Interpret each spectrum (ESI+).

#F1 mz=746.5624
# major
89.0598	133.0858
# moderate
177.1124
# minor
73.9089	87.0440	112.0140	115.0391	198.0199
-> Likely formula C37H76O13 ([M+NH4]+, ion C37H80NO13+). Likely class: Organooxygen compounds. Retention 7.3 min.
Ranked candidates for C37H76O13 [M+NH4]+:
- 0.46 CCCCCCCCCCCCCOCCOCCOCCOCCOCCOCCOCCOCCOCCOCCOCCOCCO
- 0.04 CC(C)CCCCCCCCCCOCCOCCOCCOCCOCCOCCOCCOCCOCCOCCOCCOCCO
- 0.50 not listed
Fragment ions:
- 177.1124 C8H17O4+
- 133.0858 C6H13O3+
- 115.0391 C5H7O3+
- 89.0598 C4H9O2+
- 87.0440 C4H7O2+

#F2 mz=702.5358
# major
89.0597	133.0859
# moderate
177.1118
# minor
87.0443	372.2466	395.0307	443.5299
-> Tentative composition C35H76NO12+. Retention 7.3 min.
Ranked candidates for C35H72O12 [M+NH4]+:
- 0.41 CCCCCCCCCCCCCOCCOCCOCCOCCOCCOCCOCCOCCOCCOCCOCCO
- 0.59 not listed
Fragment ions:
- 177.1118 C8H17O4+
- 133.0859 C6H13O3+
- 89.0597 C4H9O2+
- 87.0443 C4H7O2+

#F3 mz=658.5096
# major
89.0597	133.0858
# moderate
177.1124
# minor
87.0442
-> Likely formula C33H68O11 ([M+NH4]+, ion C33H72NO11+). Likely class: Organooxygen compounds. Retention 7.3 min.
Ranked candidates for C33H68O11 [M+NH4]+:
- 0.23 C13-Alcohol-10-ethoxylate, CCCCCCCCCCCCCOCCOCCOCCOCCOCCOCCOCCOCCOCCOCCO
- 0.20 CCCCCCCCCCCC(C)OCCOCCOCCOCCOCCOCCOCCOCCOCCOCCO
- 0.05 CC(C)CCCCCCCCCCOCCOCCOCCOCCOCCOCCOCCOCCOCCOCCO
- 0.52 not listed
Fragment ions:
- 177.1124 C8H17O4+
- 133.0858 C6H13O3+
- 89.0597 C4H9O2+
- 87.0442 C4H7O2+

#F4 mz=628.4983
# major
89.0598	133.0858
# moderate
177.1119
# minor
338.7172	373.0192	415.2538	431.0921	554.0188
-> [M+NH4]+ of C32H66O10; a weak lead is CCCCCCCCCCCCCCOCCOCCOCCOCCOCCOCCOCCOCCOCCO or something close to it. Likely class: Organooxygen compounds. Retention 7.7 min.
Ranked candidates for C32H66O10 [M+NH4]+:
- 0.65 CCCCCCCCCCCCCCOCCOCCOCCOCCOCCOCCOCCOCCOCCO
- 0.35 not listed
Fragment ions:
- 415.2538 C18H39O10+
- 177.1119 C8H17O4+
- 133.0858 C6H13O3+
- 89.0598 C4H9O2+

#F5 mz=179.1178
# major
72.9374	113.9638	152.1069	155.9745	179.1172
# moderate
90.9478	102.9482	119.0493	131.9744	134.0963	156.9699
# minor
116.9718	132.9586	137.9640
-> Ion formula C10H15N2O+; adduct and structure open. Retention 9.2 min.

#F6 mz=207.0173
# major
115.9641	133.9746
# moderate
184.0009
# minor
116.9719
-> Likely inorganic or metal-containing ion. Retention 9.6 min.

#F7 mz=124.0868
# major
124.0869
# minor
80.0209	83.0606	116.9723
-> Ion formula C6H10N3+; adduct and structure open. Retention 10.8 min.

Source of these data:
Acquired on: Q Exactive
Study design: Rat plasma metabolomics from a sleep study in Sprague-Dawley rats. Design crosses diet (prebiotic vs control chow), circadian disruption (CDR vs normal light-dark cycle) and social defeat (SD vs home cage control).
Run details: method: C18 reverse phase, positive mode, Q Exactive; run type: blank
Title: ONR Primary - Rat - plasma
